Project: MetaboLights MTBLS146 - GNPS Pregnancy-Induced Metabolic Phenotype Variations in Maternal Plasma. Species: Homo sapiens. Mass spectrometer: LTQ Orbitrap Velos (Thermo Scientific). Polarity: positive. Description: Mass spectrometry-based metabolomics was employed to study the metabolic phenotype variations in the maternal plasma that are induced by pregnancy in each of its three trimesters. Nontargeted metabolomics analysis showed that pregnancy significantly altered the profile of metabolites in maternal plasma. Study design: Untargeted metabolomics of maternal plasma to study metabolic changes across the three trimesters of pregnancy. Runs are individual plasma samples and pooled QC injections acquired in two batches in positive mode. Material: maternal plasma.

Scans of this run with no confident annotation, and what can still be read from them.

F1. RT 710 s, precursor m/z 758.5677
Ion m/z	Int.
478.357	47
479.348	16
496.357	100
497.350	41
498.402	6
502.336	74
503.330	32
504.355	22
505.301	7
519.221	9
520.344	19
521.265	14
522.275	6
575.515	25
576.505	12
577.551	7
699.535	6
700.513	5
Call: Ion formula probably C42H81NO8P+. This scan alone may not settle the call. Estimated probability 0.75.
Peaks:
- 479.348 = C25H52O6P+
- 496.357 = C28H51NO4P+
- 498.402 = C29H57NO3P+
- 520.344 = C26H51NO7P+
- 699.535 = C40H76O7P+ loss of C2H5NO

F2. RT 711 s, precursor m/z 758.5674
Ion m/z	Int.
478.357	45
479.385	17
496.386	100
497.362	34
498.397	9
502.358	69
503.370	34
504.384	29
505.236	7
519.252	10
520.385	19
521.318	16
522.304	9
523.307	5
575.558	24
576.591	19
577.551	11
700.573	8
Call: Ion formula probably C42H81NO8P+. This scan alone may not settle the call.

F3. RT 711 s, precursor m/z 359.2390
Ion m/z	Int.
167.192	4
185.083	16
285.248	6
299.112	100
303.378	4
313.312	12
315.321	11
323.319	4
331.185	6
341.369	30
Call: Reads as siloxane background ion. This scan alone may not settle the call. Estimated probability 0.93.

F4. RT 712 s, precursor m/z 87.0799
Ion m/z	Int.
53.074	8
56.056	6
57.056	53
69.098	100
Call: Composition C5H11O+; not identified further. This scan alone may not settle the call. Some main peaks are unassigned, so the spectrum may be mixed.

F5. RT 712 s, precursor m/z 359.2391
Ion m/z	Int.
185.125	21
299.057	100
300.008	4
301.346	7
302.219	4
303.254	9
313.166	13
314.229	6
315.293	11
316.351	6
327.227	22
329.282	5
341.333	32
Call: Reads as siloxane background ion. This scan alone may not settle the call. Estimated probability 0.93.

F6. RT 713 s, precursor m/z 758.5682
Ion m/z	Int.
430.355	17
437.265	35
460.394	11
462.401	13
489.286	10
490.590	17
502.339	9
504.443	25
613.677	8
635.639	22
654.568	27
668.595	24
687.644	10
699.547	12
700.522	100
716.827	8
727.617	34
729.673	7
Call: Ion formula probably C42H81NO8P+. This scan alone may not settle the call. Estimated probability 0.77.
Peaks:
- 430.355 = C24H48NO5+
- 437.265 = C21H42O7P+
- 460.394 = C26H55NO3P+
- 504.443 = C32H58NO3+
- 700.522 = C39H75NO7P+ loss of C3H6O

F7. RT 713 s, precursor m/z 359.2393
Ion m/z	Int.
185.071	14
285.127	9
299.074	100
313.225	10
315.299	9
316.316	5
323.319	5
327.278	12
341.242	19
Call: Reads as siloxane background ion. This scan alone may not settle the call. Estimated probability 0.93.

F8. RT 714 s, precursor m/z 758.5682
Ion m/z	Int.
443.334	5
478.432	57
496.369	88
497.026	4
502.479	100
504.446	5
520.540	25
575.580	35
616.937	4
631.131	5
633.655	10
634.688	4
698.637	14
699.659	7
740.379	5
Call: Ion formula probably C42H81NO8P+. This scan alone may not settle the call. Estimated probability 0.75.
Peaks:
- 520.540 = C35H70NO+
- 575.580 = C39H75O2+
